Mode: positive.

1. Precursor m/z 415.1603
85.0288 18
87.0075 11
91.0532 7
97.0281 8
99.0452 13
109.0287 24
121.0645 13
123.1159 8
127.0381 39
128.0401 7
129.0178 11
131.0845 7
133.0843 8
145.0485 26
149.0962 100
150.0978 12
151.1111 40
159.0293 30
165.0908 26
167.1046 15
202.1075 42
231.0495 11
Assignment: Likely formula C19H26O10 ([M+H]+, ion C19H27O10+). RT = 208 s.
Peaks:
85.0288 = C4H5O2+
87.0075 = C3H3O3+
91.0532 = C7H7+
97.0281 = C5H5O2+
109.0287 = C6H5O2+
121.0645 = C8H9O+
123.1159 = C9H15+
127.0381 = C6H7O3+
129.0178 = C5H5O4+
131.0845 = C10H11+
145.0485 = C6H9O4+
149.0962 = C10H13O+
151.1111 = C10H15O+
159.0293 = C6H7O5+
165.0908 = C10H13O2+
231.0495 = C9H11O7+

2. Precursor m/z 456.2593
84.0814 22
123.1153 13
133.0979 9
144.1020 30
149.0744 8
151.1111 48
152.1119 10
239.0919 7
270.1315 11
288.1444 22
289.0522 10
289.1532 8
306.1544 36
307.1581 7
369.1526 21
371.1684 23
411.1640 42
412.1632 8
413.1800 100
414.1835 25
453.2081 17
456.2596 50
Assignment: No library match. Formula: undetermined. By mass alone: 144.1020 C7H14NO2+, 84.0814 C5H10N+. Possible markers: 84.0814 (lysine or pipecolate immonium). RT = 208 s

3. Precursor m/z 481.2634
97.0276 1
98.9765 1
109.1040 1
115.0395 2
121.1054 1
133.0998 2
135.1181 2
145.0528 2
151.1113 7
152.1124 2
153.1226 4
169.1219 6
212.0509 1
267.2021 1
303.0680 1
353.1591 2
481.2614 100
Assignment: Tentative composition C20H42NaO11+. This ion alone may not settle the call. RT = 218 s

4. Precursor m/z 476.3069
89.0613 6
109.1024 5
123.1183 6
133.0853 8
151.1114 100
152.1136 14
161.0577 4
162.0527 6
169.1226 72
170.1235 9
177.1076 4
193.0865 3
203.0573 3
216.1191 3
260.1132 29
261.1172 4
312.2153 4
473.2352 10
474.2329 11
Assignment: Ion formula C20H46NO11+; adduct and structure open. A better scan would help confirm this. RT = 218 s.
Peaks:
133.0853 = C6H13O3+
151.1114 = C10H15O+
169.1226 = C10H17O2+
260.1132 = C11H18NO6+

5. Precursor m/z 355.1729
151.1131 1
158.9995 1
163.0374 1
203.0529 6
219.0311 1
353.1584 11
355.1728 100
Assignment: Tentative composition C16H28NaO7+. A better scan would help confirm this. RT = 219 s

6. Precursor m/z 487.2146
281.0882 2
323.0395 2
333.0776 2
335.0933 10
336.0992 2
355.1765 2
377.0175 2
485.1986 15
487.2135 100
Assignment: Likely formula C21H36O11 ([M+Na]+, ion C21H36NaO11+). RT = 223 s

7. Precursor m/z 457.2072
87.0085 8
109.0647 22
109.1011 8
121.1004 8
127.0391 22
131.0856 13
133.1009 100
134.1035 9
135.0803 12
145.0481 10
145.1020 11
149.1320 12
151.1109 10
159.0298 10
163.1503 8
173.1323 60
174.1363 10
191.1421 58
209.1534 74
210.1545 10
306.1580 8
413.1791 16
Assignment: Likely formula C22H32O10 ([M+H]+, ion C22H33O10+). RT = 230 s.
Peaks:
87.0085 = C3H3O3+
109.0647 = C7H9O+
109.1011 = C8H13+
121.1004 = C9H13+
127.0391 = C6H7O3+
131.0856 = C10H11+
133.1009 = C10H13+
135.0803 = C9H11O+
149.1320 = C11H17+
151.1109 = C10H15O+
173.1323 = C13H17+
191.1421 = C13H19O+
209.1534 = C13H21O2+
413.1791 = C20H29O9+ (C2H4O lost)
Structure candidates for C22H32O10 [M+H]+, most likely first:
0.09 CC1=CC(=O)CC(C)(C)C1C=CC(C)OC1OC(COC(=O)CC(=O)O)C(O)C(O)C1O (in silico)
0.05 CC(=O)C=CC1=C(C)CC(OC2OC(COC(=O)CC(=O)O)C(O)C(O)C2O)CC1(C)C (in silico)
0.86 something else

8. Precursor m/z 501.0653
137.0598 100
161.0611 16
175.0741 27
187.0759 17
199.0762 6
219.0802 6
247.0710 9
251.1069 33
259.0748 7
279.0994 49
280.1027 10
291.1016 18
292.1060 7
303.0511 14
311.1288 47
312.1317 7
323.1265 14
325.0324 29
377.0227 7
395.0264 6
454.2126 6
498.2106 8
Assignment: [M+Na]+ of C21H18O13; a weak lead is Quercetin-3-O-glucuronide, O=C(O)C1OC(Oc2c(-c3ccc(O)c(O)c3)oc3cc(O)cc(O)c3c2=O)C(O)C(O)C1O or something close to it. A better scan would help confirm this. RT = 230 s.
Peaks:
137.0598 = C8H9O2+
175.0741 = C11H11O2+
187.0759 = C12H11O2+
219.0802 = C16H11O+
251.1069 = C17H15O2+
259.0748 = C18H11O2+
303.0511 = C15H11O7+
325.0324 = C15H10NaO7+
Structure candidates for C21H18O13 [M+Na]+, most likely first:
0.21 Quercetin-3-O-glucuronide, O=C(O)C1OC(Oc2c(-c3ccc(O)c(O)c3)oc3cc(O)cc(O)c3c2=O)C(O)C(O)C1O
0.05 Hypolaetin 8-glucuronide, O=C(O)C1OC(Oc2c(O)cc(O)c3c(=O)cc(-c4ccc(O)c(O)c4)oc23)C(O)C(O)C1O
0.04 O=C(O)C1OC(Oc2cc3oc(-c4ccc(O)c(O)c4)cc(=O)c3c(O)c2O)C(O)C(O)C1O
0.70 something else

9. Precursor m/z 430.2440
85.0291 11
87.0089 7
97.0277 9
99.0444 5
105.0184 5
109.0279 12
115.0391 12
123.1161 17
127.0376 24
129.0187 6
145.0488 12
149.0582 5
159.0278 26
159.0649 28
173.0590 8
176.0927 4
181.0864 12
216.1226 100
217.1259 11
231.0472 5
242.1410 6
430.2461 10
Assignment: Tentative composition C21H36NO8+. RT = 234 s.
Peaks:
85.0291 = C4H5O2+
97.0277 = C5H5O2+
99.0444 = C5H7O2+
105.0184 = C3H5O4+
109.0279 = C6H5O2+
115.0391 = C5H7O3+
123.1161 = C9H15+
129.0187 = C5H5O4+
145.0488 = C6H9O4+
159.0278 = C6H7O5+
159.0649 = C7H11O4+
173.0590 = C11H9O2+
181.0864 = C10H13O3+
216.1226 = C10H18NO4+
430.2461 = C21H36NO8+ precursor

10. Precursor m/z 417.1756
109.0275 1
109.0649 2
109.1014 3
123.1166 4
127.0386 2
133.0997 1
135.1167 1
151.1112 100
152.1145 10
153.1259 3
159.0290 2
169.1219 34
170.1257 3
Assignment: Likely formula C19H28O10 ([M+H]+, ion C19H29O10+). RT = 236 s.
Peaks:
151.1112 = C10H15O+
169.1219 = C10H17O2+

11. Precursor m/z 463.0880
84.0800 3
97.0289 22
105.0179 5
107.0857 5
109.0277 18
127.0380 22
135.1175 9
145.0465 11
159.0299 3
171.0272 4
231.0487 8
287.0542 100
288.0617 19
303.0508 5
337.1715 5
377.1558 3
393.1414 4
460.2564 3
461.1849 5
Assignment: Likely formula C21H18O12 ([M+H]+, ion C21H19O12+). RT = 242 s.
Peaks:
97.0289 = C5H5O2+
105.0179 = C3H5O4+
107.0857 = C8H11+
109.0277 = C6H5O2+
127.0380 = C6H7O3+
231.0487 = C9H11O7+
287.0542 = C15H11O6+
288.0617 = C15H12O6+•
303.0508 = C15H11O7+
Structure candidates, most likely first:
0.30 Scutellarein-7-glucuronide, O=C(O)C1OC(Oc2cc3oc(-c4ccc(O)cc4)cc(=O)c3c(O)c2O)C(O)C(O)C1O as [M+H]+
0.07 O=C(O)C1OC(Oc2cc3c(O)cc(O)cc3[o+]c2-c2ccc(O)c(O)c2)C(O)C(O)C1O as [M]+
0.63 something else

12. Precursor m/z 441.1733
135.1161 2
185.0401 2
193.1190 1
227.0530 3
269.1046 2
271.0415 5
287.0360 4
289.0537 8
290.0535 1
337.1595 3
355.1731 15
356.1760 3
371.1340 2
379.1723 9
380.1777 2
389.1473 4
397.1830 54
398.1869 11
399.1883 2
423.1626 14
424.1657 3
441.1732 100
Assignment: Likely formula C19H30O10 ([M+Na]+, ion C19H30NaO10+). RT = 242 s.
Peaks:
227.0530 = C8H12NaO6+
271.0415 = C9H12NaO8+
287.0360 = C9H12NaO9+
355.1731 = C16H28NaO7+ (C3H2O3 lost)
379.1723 = C18H28NaO7+ (CH2O3 lost)
397.1830 = C18H30NaO8+ (CO2 lost)
423.1626 = C19H28NaO9+ (H2O lost)
441.1732 = C19H30NaO10+ precursor

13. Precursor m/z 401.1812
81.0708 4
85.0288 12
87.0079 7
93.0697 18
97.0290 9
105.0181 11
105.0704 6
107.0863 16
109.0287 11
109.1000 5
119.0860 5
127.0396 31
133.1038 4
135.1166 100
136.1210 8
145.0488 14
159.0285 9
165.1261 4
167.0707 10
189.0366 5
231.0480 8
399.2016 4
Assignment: Tentative composition C19H29O9+. RT = 243 s.
Peaks:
85.0288 = C4H5O2+
87.0079 = C3H3O3+
93.0697 = C7H9+
97.0290 = C5H5O2+
105.0181 = C3H5O4+
105.0704 = C8H9+
107.0863 = C8H11+
109.0287 = C6H5O2+
119.0860 = C9H11+
127.0396 = C6H7O3+
135.1166 = C10H15+
145.0488 = C6H9O4+
159.0285 = C6H7O5+
165.1261 = C11H17O+
167.0707 = C9H11O3+

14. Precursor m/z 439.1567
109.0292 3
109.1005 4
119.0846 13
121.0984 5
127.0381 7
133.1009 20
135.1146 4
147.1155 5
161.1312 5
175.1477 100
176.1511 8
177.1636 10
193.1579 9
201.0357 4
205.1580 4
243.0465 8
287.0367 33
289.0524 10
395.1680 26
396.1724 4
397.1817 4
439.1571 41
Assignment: Likely formula C19H28O10 ([M+Na]+, ion C19H28NaO10+). A better scan would help confirm this. RT = 251 s.
Peaks:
109.1005 = C8H13+
119.0846 = C9H11+
127.0381 = C6H7O3+
133.1009 = C10H13+
175.1477 = C13H19+
177.1636 = C13H21+
193.1579 = C13H21O+
205.1580 = C14H21O+
243.0465 = C8H12NaO7+
287.0367 = C9H12NaO9+
289.0524 = C9H14NaO9+
395.1680 = C18H28NaO8+ (CO2 lost)
439.1571 = C19H28NaO10+ precursor

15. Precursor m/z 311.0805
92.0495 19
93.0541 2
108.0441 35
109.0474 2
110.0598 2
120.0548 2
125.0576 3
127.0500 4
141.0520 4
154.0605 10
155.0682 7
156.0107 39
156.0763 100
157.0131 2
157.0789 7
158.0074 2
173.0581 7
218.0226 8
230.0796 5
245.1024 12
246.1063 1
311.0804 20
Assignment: [M+H]+ of C12H14N4O4S, probably Sulfadimethoxine, COc1cc(NS(=O)(=O)c2ccc(N)cc2)nc(OC)n1. Class: Benzene and substituted derivatives. RT = 262 s.
Peaks:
92.0495 = C6H6N+
108.0441 = C6H6NO+
127.0500 = C5H7N2O2+
154.0605 = C6H8N3O2+
156.0107 = C6H6NO2S+
156.0763 = C6H10N3O2+
218.0226 = C6H8N3O4S+ (C6H7N lost)
245.1024 = C12H13N4O2+ (H2O2S lost)
311.0804 = C12H15N4O4S+ precursor
Structure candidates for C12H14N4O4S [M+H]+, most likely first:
0.79 Sulfadimethoxine, COc1cc(NS(=O)(=O)c2ccc(N)cc2)nc(OC)n1
0.09 sulphamoprine, COc1cc(OC)nc(NS(=O)(=O)c2ccc(N)cc2)n1
0.05 Sulfadoxine, COc1ncnc(NS(=O)(=O)c2ccc(N)cc2)c1OC
0.07 something else

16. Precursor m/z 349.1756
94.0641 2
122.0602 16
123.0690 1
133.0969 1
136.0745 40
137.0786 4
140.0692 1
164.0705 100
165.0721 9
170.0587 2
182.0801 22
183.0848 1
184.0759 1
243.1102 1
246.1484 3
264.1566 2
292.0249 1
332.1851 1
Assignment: Tentative composition C18H25N2O5+. RT = 268 s.
Peaks:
122.0602 = C7H8NO+
136.0745 = C8H10NO+
164.0705 = C9H10NO2+
182.0801 = C9H12NO3+

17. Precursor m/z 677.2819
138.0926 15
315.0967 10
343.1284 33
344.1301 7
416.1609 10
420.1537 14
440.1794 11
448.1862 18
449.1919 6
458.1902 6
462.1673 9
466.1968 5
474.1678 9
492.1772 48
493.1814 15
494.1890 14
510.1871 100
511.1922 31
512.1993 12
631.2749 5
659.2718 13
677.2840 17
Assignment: Likely formula C35H40N4O10 ([M+H]+, ion C35H41N4O10+). A better scan would help confirm this. RT = 270 s.
Peaks:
315.0967 = C16H15N2O5+
343.1284 = C18H19N2O5+
416.1609 = C24H22N3O4+
420.1537 = C23H22N3O5+
440.1794 = C23H26N3O6+
448.1862 = C25H26N3O5+
458.1902 = C23H28N3O7+
466.1968 = C25H28N3O6+
474.1678 = C26H24N3O6+
492.1772 = C26H26N3O7+
510.1871 = C26H28N3O8+
512.1993 = C26H30N3O8+
631.2749 = C34H39N4O8+ (CH2O2 lost)
659.2718 = C35H39N4O9+ (H2O lost)
677.2840 = C35H41N4O10+ precursor

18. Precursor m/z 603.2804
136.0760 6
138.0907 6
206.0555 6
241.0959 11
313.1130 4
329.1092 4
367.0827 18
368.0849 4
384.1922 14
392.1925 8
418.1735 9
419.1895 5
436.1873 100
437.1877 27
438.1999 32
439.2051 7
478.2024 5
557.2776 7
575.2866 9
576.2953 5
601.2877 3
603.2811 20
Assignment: Likely formula C33H38N4O7 ([M+H]+, ion C33H39N4O7+). RT = 278 s.
Peaks:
136.0760 = C8H10NO+
138.0907 = C8H12NO+
206.0555 = C9H8N3O3+
241.0959 = C14H13N2O2+
313.1130 = C12H17N4O6+
384.1922 = C21H26N3O4+
419.1895 = C20H27N4O6+
436.1873 = C24H26N3O5+
438.1999 = C24H28N3O5+
478.2024 = C31H28NO4+
557.2776 = C32H37N4O5+ (CH2O2 lost)
575.2866 = C32H39N4O6+ (CO lost)
603.2811 = C33H39N4O7+ precursor

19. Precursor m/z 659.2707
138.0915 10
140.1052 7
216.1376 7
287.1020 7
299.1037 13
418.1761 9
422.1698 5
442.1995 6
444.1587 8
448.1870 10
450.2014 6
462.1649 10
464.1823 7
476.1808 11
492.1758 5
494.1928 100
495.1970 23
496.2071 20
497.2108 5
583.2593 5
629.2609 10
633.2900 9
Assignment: Likely formula C35H38N4O9 ([M+H]+, ion C35H39N4O9+). A better scan would help confirm this. RT = 284 s.
Peaks:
138.0915 = C8H12NO+
216.1376 = C14H18NO+
287.1020 = C15H15N2O4+
299.1037 = C16H15N2O4+
418.1761 = C24H24N3O4+
422.1698 = C23H24N3O5+
442.1995 = C28H28NO4+
448.1870 = C25H26N3O5+
450.2014 = C25H28N3O5+
462.1649 = C25H24N3O6+
476.1808 = C26H26N3O6+
492.1758 = C26H26N3O7+
496.2071 = C26H30N3O7+
629.2609 = C34H37N4O8+ (CH2O lost)

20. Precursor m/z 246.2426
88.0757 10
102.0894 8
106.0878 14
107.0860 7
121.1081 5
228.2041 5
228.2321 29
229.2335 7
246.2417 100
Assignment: Ion formula C14H32NO2+; adduct and structure open. A better scan would help confirm this. RT = 304 s.
Peaks:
107.0860 = C8H11+
228.2321 = C14H30NO+ (H2O lost)
246.2417 = C14H32NO2+ precursor

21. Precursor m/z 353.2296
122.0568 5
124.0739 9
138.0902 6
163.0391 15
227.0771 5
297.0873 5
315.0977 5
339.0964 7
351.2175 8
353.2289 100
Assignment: Tentative composition C18H34NaO5+. A better scan would help confirm this. RT = 310 s

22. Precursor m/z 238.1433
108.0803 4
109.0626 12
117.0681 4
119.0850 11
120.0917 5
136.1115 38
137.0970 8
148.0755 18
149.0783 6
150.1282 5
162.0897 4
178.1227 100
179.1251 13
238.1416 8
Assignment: Likely formula C13H19NO3 ([M+H]+, ion C13H20NO3+). RT = 324 s.
Peaks:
119.0850 = C9H11+
136.1115 = C9H14N+
148.0755 = C9H10NO+ (C4H10O2 lost)
150.1282 = C10H16N+ (C3H4O3 lost)
178.1227 = C11H16NO+ (C2H4O2 lost)
238.1416 = C13H20NO3+ precursor

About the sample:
Source given for the study: food metagenome
Instrument: maXis
Material: dill
Method: dilution 1x
Project: GFOP - subsets - Qemistree
